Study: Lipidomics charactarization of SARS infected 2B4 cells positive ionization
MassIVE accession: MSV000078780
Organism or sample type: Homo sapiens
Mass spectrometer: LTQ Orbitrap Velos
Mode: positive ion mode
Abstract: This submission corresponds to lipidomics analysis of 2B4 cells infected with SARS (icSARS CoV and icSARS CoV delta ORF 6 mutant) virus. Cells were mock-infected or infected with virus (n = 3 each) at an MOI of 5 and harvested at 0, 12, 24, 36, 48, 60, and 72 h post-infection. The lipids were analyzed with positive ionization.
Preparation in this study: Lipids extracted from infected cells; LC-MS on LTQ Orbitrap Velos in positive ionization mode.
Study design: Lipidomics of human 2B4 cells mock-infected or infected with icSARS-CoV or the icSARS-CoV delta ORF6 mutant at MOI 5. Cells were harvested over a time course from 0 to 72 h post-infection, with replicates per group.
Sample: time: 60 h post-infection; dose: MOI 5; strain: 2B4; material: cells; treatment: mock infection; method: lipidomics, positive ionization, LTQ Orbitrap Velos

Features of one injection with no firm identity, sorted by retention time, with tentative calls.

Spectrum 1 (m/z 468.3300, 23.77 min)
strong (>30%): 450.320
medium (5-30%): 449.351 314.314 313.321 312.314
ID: Losses from the precursor: H2O to 450.320. No formula scored well. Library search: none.

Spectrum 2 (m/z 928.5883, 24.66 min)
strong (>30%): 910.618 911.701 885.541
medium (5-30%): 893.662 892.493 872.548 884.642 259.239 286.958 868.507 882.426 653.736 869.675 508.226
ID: Best ion formula, uncertain: C49H87NO13P+. This scan alone may not settle the call. Much of the strong signal is not assigned to this ion.

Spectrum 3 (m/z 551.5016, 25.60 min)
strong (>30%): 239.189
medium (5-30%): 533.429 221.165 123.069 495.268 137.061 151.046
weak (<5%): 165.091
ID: Best ion formula, uncertain: C35H67O4+. This scan alone may not settle the call.

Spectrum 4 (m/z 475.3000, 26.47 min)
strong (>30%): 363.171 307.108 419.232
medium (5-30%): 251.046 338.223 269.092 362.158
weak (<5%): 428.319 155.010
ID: C28H44O4P+; most likely C28H43O4P as [M+H]+. No structure assigned.
Possible structures for C28H43O4P [M+H]+ (probability): bis(2,4-ditert-butylphenyl) hydrogen phosphate, CC(C)(C)c1ccc(OP(=O)(O)Oc2ccc(C(C)(C)C)cc2C(C)(C)C)c(C(C)(C)C)c1, p=25%; bis(3,5-ditert-butyl-4-hydroxyphenyl)phosphinic acid, CC(C)(C)c1cc(P(=O)(O)c2cc(C(C)(C)C)c(O)c(C(C)(C)C)c2)cc(C(C)(C)C)c1O, p=5%; CC(C)(C)c1cc(-c2cc(C(C)(C)C)cc(C(C)(C)C)c2OP(O)O)c(O)c(C(C)(C)C)c1, p=4%; bis(3,5-ditert-butylphenyl) hydrogen phosphate, CC(C)(C)c1cc(OP(=O)(O)Oc2cc(C(C)(C)C)cc(C(C)(C)C)c2)cc(C(C)(C)C)c1, p=3%; CC(C)(C)c1cc(OPOc2cc(C(C)(C)C)c(O)c(C(C)(C)C)c2)cc(C(C)(C)C)c1O (in silico), p=3%; none of these, p=60%
Fragment ions: 419.232: C24H36O4P+ loss of C4H8; 363.171: C20H28O4P+ loss of C8H16; 307.108: C16H20O4P+ loss of C12H24; 269.092: C13H18O4P+

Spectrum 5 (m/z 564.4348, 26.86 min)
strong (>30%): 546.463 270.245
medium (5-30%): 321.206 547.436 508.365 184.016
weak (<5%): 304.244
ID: The ion is C30H63NO6P+. This scan alone may not settle the call.
Fragment ions: 270.245: C16H32NO2+

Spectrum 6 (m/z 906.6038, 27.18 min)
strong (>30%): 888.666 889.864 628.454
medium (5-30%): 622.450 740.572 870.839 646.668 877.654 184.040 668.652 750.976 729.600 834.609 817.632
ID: Best ion formula, uncertain: C47H89NO13P+. This ion alone may not settle the call. Much of the strong signal is not assigned to this ion.

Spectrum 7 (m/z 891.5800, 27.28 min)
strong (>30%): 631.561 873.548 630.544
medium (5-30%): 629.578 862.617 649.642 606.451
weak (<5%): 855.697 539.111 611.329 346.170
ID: A weak lead: PI 38:2, C47H87O13P, [M+H]+. This ion alone may not settle the call.

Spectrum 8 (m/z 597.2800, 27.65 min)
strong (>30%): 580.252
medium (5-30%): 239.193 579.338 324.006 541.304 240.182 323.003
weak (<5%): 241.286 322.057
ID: Losses from the precursor: NH3 to 580.252. Ranked ion formulas (unconfirmed): C32H39F2N4O5+ (score 0.13, explains 77%); C34H41F3N2O2P+ (score 0.13, explains 77%). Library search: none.

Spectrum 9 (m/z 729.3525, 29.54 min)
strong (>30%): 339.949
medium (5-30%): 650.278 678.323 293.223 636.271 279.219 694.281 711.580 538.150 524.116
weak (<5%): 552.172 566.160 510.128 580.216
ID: No formula scored well. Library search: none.

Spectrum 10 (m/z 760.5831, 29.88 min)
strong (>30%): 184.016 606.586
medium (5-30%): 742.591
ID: A weak lead: PC 34:1, C42H82NO8P, [M+H]+. This scan alone may not settle the call.
Fragment ions: 184.016: C7H7NO3P+

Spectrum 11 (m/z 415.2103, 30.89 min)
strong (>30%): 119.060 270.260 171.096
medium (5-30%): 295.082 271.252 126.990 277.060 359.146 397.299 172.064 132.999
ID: Best ion formula, uncertain: C24H31O6+. This scan alone may not settle the call. Much of the strong signal is not assigned to this ion.

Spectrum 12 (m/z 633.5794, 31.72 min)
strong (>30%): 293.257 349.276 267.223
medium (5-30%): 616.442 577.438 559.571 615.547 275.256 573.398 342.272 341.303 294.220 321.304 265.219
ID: Best ion formula, uncertain: C41H77O4+. This scan alone may not settle the call.

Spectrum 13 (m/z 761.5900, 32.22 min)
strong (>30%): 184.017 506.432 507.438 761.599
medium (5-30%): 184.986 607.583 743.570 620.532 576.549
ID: Best ion formula, uncertain: C42H83NO8P+. The selected precursor is its M+1 isotope peak.

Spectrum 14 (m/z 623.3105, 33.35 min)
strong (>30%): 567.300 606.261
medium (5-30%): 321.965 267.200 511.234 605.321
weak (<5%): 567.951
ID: Best ion formula, uncertain: C38H43N2O6+. This scan alone may not settle the call.
Possible structures for C38H42N2O6 [M+H]+ (probability): Tetrandrine, COc1ccc2cc1Oc1ccc(cc1)CC1c3cc(c(OC)cc3CCN1C)Oc1c(OC)c(OC)cc3c1C(C2)N(C)CC3, p=30%; none of these, p=70%
Fragment ions: 511.234: C35H31N2O2+ loss of C3H12O4

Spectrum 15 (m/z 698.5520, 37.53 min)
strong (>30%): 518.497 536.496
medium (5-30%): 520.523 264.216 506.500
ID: Likely the lipid HexCer 34:2;O2 (C40H75NO8, [M+H]+). This scan alone may not settle the call.
Fragment ions: 518.497: C34H64NO2+ loss of C6H12O6; 264.216: C13H30NO4+

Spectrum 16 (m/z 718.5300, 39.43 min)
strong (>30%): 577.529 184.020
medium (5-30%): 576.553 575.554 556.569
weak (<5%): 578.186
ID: Ranked ion formulas (unconfirmed): C39H77NO8P+ (score 0.15, explains 88%). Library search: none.

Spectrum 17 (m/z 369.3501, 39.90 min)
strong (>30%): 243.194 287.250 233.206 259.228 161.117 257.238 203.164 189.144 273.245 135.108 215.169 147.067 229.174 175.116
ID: Best ion formula, uncertain: C27H45+. This scan alone may not settle the call. Much of the strong signal is not assigned to this ion.

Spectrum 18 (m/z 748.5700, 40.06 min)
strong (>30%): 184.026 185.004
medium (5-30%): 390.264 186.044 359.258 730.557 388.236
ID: Ranked ion formulas (unconfirmed): C42H79NNaO8+ (score 0.16, explains 100%). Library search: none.

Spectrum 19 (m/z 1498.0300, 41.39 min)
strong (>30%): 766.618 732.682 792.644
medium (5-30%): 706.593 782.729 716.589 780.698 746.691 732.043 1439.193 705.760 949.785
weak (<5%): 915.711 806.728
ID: Best ion formula, uncertain: C83H152NO17P2+. The selected precursor is its M+1 isotope peak.

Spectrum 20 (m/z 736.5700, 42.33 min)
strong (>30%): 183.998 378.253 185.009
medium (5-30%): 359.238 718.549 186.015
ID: Ranked ion formulas (unconfirmed): C40H84NO6P2+ (score 0.10, explains 100%). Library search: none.

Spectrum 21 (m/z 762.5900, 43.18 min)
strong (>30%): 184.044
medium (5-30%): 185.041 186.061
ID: Best ion formula, uncertain: C42H85NO8P+. This scan alone may not settle the call.

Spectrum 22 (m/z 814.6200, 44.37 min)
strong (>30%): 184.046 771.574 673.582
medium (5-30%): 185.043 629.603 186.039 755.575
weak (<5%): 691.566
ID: Best ion formula, uncertain: C46H89NO8P+. This scan alone may not settle the call.

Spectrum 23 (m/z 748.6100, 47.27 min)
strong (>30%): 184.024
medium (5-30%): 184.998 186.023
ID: Ranked ion formulas (unconfirmed): C42H87NO7P+ (score 0.22, explains 100%). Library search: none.

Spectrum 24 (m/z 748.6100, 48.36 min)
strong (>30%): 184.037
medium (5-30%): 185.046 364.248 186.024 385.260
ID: Ranked ion formulas (unconfirmed): C42H87NO7P+ (score 0.18, explains 94%). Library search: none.

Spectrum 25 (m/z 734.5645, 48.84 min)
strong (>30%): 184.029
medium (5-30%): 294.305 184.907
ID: Best ion formula, uncertain: C40H81NO8P+.

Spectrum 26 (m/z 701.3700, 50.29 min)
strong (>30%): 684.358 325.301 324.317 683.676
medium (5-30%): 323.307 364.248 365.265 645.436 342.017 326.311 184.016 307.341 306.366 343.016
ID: No formula scored well. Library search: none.

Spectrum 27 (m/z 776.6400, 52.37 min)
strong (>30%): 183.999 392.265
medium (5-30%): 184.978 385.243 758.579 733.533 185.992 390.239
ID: Best ion formula, uncertain: C44H91NO7P+. This scan alone may not settle the call.

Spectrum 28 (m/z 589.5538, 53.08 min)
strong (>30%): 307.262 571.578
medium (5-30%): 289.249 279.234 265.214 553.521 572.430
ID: C39H73O3+; most likely C39H72O3 as [M+H]+. No structure assigned. This scan alone may not settle the call.
Fragment ions: 307.262: C20H35O2+; 289.249: C20H33O+; 279.234: C18H31O2+; 265.214: C17H29O2+

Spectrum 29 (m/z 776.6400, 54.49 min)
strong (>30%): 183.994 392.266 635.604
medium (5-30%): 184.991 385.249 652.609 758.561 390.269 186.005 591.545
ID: Best ion formula, uncertain: C44H91NO7P+. This scan alone may not settle the call.
